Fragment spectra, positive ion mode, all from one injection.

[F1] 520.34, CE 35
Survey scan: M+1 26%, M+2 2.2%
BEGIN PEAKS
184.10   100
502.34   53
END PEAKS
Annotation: Best ion formula, uncertain: C26H51NO7P+. This scan alone may not settle the call. Retention time: 2328 s.

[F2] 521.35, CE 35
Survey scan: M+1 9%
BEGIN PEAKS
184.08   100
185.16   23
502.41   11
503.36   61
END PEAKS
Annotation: Tentatively the lipid LPC 18:2 (C26H50NO7P, [M+H]+). What was isolated is the M+1 isotope of that ion. Retention time: 2328 s.

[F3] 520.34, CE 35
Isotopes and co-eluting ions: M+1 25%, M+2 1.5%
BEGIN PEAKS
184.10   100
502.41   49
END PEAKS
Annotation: Best ion formula, uncertain: C26H51NO7P+. This scan alone may not settle the call. Retention time: 2330 s.

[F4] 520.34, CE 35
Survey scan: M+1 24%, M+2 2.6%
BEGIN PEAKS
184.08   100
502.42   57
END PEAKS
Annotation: Best ion formula, uncertain: C26H51NO7P+. This scan alone may not settle the call. Retention time: 2331 s.

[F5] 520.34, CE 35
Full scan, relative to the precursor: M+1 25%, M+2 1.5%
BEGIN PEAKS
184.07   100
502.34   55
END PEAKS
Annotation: Best ion formula, uncertain: C26H51NO7P+. This scan alone may not settle the call. Retention time: 2333 s.

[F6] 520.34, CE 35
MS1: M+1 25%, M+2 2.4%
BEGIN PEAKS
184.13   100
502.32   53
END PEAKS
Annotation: Best ion formula, uncertain: C26H51NO7P+. Retention time: 2335 s.

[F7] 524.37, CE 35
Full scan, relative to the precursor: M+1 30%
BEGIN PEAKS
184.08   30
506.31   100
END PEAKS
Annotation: The ion is C26H55NO7P+. This scan alone may not settle the call. Retention time: 2335 s.

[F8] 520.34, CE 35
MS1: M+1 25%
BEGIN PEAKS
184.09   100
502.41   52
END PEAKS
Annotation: Likely formula C26H50NO7P ([M+H]+, ion C26H51NO7P+). Class: Glycerophospholipids. This scan alone may not settle the call. Retention time: 2336 s.

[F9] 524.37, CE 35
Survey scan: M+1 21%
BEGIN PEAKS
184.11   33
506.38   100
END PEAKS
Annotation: Best ion formula, uncertain: C26H55NO7P+. This scan alone may not settle the call. Retention time: 2337 s.

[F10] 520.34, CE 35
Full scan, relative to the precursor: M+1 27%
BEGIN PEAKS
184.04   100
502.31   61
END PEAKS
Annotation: Likely formula C26H50NO7P ([M+H]+, ion C26H51NO7P+). Class: Glycerophospholipids. This scan alone may not settle the call. Retention time: 2338 s.

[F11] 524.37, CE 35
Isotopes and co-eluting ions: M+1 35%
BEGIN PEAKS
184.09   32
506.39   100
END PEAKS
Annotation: The ion is C26H55NO7P+. This scan alone may not settle the call. Retention time: 2339 s.

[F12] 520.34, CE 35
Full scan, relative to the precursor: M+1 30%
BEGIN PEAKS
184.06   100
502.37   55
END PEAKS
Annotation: Best ion formula, uncertain: C26H51NO7P+. This scan alone may not settle the call. Retention time: 2340 s.

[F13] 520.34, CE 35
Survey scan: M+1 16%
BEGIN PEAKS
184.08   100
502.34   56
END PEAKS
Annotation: Best ion formula, uncertain: C26H51NO7P+. This scan alone may not settle the call. Retention time: 2342 s.

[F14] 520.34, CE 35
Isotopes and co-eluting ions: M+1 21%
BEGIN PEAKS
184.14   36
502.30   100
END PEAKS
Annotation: Best ion formula, uncertain: C26H51NO7P+. This scan alone may not settle the call. Retention time: 2372 s.

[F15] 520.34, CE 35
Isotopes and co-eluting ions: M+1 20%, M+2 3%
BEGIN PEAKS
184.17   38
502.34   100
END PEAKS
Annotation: Best ion formula, uncertain: C26H51NO7P+. This scan alone may not settle the call. Retention time: 2373 s.

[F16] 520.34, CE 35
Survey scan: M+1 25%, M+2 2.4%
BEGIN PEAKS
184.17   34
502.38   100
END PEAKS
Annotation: Best ion formula, uncertain: C26H51NO7P+. This scan alone may not settle the call. Retention time: 2376 s.

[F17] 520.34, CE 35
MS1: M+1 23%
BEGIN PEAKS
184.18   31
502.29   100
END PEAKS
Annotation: Best ion formula, uncertain: C26H51NO7P+. This scan alone may not settle the call. Retention time: 2378 s.

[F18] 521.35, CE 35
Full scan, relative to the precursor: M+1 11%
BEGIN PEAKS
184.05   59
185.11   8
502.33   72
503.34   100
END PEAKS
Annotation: Best ion formula, uncertain: C26H51NO7P+. What was isolated is the M+1 isotope of that ion. Retention time: 2378 s.

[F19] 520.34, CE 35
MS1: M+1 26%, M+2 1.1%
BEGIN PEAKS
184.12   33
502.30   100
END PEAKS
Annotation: Best ion formula, uncertain: C26H51NO7P+. This scan alone may not settle the call. Retention time: 2381 s.

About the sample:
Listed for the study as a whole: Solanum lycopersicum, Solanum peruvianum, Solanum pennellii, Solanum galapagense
Instrument: LTQ-FT (Thermo Fisher Scientific)
Run details: tissue: fruit; cultivar: LA0716; organism: Solanum pennellii
Title: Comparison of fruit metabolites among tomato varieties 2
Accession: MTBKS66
